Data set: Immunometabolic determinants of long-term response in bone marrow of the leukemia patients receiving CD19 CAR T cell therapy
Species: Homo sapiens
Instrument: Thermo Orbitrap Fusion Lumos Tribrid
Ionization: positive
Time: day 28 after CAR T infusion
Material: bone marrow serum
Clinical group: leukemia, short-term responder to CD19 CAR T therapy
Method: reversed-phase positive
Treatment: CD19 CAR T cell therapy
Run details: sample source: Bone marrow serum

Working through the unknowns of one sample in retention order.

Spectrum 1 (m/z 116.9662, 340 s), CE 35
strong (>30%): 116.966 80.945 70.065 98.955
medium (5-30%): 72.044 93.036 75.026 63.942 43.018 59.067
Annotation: Likely inorganic or metal-containing ion. This scan alone may not settle the call.

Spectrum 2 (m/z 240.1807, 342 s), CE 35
strong (>30%): 46.065
medium (5-30%): 45.033 [C2H5O+ loss of C8H21NO4] 89.059 [C4H9O2+ loss of C6H17NO3] 116.966 171.013
Annotation: Best ion formula, uncertain: C10H26NO5+. The call may need more than this one scan.

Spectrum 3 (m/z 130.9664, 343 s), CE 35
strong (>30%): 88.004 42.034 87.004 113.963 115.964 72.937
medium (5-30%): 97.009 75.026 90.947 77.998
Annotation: No confident formula. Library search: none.

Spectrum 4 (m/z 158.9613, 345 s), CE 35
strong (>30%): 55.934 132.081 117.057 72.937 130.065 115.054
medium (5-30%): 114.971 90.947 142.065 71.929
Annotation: Likely inorganic or metal-containing ion. The spectrum may be mixed.

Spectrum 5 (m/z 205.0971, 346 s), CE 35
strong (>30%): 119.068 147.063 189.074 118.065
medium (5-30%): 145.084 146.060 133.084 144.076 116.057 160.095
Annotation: Composition C11H13N2O2+; not identified further. Some main peaks are unassigned, so the spectrum may be mixed.

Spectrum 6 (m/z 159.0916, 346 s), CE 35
strong (>30%): 132.080 [C9H10N+ loss of HCN] 159.091 [C10H11N2+ (precursor)] 55.934 117.057 [C8H7N+•] 115.054 [C9H7+ loss of CH4N2] 130.065 [C9H8N+ loss of CH3N] 72.937
medium (5-30%): 114.971 142.065 [C10H8N+ loss of NH3] 90.947
Annotation: Best ion formula, uncertain: C10H11N2+.
Possible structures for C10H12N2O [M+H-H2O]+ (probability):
  2-amino-1-(1H-indol-3-yl)ethanol, NCC(O)c1c[nH]c2ccccc12 (0.13)
  something else (0.87)

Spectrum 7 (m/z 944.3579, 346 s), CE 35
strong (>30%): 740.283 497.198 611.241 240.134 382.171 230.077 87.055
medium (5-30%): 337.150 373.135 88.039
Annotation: No confident formula. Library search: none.

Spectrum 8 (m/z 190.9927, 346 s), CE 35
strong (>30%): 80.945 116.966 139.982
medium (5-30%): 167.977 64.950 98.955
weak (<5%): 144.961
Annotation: Likely inorganic or metal-containing ion.
